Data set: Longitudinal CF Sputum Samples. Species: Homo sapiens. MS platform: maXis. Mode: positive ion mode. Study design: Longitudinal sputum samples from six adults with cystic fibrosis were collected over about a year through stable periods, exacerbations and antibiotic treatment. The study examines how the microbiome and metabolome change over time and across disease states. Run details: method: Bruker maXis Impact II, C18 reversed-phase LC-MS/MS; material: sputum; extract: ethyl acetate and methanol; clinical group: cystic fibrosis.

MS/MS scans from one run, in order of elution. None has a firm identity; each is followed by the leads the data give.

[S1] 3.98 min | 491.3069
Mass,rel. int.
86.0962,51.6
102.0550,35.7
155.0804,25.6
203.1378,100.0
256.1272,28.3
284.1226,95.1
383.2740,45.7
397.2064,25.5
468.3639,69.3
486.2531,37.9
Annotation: Low-mass fragments fit 102.0550 C4H8NO2+, 86.0962 C5H12N+. Formula: undetermined. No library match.

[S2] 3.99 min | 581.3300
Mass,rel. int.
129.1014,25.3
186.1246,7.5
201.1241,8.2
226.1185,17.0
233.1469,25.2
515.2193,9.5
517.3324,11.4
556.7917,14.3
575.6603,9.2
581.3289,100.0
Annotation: Low-mass fragments fit 129.1014 C6H13N2O+. Formula: undetermined. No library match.

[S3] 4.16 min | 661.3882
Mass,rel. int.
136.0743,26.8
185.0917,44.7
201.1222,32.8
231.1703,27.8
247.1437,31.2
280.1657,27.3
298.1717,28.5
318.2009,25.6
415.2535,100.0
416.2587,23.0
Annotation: Ion C33H53N6O8+, likely [M+H]+ of C33H52N6O8; structure open.
Peak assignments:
  185.0917: C8H13N2O3+
  201.1222: C9H17N2O3+
  231.1703: C11H23N2O3+
  247.1437: C14H19N2O2+
  298.1717: C9H24N5O6+
  318.2009: C14H28N3O5+
  415.2535: C19H35N4O6+
Chance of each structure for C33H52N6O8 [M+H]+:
  CC(C)CC(NC(=O)C(CO)NC(=O)C1CCCN1C(=O)C(Cc1ccccc1)NC(=O)C(N)C(C)C)C(=O)NC(C(=O)O)C(C)C (in silico), p=12%
  none of these, p=88%

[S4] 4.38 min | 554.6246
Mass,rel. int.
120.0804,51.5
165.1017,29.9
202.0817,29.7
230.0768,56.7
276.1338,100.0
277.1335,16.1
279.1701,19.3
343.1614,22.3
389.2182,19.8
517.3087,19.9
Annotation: Low-mass fragments fit 165.1017 C9H13N2O+, 120.0804 C8H10N+. Formula: undetermined. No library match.

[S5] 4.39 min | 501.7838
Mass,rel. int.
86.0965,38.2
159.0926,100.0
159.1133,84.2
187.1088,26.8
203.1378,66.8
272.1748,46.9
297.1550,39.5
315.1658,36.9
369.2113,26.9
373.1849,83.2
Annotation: Low-mass fragments fit 86.0965 C5H12N+. Formula: undetermined. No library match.

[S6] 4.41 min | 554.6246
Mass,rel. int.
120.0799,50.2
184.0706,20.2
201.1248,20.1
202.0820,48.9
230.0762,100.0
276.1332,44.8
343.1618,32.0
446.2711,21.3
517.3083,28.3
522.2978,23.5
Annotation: Low-mass fragments fit 120.0799 C8H10N+. Formula: undetermined. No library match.

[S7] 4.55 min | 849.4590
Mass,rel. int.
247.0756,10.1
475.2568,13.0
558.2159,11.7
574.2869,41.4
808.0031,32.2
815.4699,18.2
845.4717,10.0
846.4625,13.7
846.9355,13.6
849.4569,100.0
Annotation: Precursor loses H2S to 815.4699. Formula: undetermined. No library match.

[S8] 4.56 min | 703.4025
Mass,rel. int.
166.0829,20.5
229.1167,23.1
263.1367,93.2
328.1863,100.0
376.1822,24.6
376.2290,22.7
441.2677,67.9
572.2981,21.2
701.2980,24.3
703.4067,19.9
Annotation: Ion C35H55N6O9+, likely [M+H]+ of C35H54N6O9; structure open. A better scan would help confirm this.
Peak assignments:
  263.1367: C12H17N5O2+•
  328.1863: C15H26N3O5+
  376.1822: C14H26N5O7+
  703.4067: C35H55N6O9+ (precursor)

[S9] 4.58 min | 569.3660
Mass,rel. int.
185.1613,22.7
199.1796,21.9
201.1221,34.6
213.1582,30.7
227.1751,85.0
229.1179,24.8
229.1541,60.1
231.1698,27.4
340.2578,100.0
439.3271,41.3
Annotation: Ion formula probably C27H49N6O7+. A better scan would help confirm this.
Peak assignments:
  199.1796: C11H23N2O+
  201.1221: C9H17N2O3+
  227.1751: C12H23N2O2+
  229.1179: C10H17N2O4+
  229.1541: C11H21N2O3+
  231.1698: C11H23N2O3+
  340.2578: C18H34N3O3+
  439.3271: C23H43N4O4+ loss of C4H6N2O3

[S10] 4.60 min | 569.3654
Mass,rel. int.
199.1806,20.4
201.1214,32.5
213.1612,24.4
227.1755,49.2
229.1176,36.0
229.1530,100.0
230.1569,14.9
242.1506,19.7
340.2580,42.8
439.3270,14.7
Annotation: Ion formula probably C27H49N6O7+. A better scan would help confirm this.
Peak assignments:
  199.1806: C11H23N2O+
  227.1755: C12H23N2O2+
  229.1176: C10H17N2O4+
  340.2580: C18H34N3O3+
  439.3270: C23H43N4O4+ loss of C4H6N2O3

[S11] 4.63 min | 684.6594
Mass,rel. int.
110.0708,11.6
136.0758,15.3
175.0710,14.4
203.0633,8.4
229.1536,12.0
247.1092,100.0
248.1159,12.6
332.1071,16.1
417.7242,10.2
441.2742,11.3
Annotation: Low-mass fragments fit 136.0758 C8H10NO+, 110.0708 C5H8N3+. Formula: undetermined. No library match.

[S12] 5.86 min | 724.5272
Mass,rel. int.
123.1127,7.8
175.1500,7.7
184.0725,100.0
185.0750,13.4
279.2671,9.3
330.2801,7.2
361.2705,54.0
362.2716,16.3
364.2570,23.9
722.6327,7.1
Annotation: Ion formula probably C41H75NO7P+.

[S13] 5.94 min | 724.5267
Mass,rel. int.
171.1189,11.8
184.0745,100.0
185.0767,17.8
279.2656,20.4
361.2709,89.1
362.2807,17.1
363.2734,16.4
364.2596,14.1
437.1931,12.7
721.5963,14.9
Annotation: Ion formula C41H75NO7P+; adduct and structure open.

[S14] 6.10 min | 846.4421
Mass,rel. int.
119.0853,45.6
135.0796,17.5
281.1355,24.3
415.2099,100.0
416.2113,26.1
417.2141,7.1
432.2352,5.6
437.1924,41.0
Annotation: Low-mass fragments fit 135.0796 C9H11O+, 119.0853 C9H11+. Formula: undetermined. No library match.

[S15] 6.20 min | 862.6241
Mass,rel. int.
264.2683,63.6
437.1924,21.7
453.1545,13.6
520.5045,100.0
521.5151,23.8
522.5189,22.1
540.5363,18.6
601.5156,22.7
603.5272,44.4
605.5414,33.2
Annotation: Ion formula C46H88NO13+; adduct and structure open.
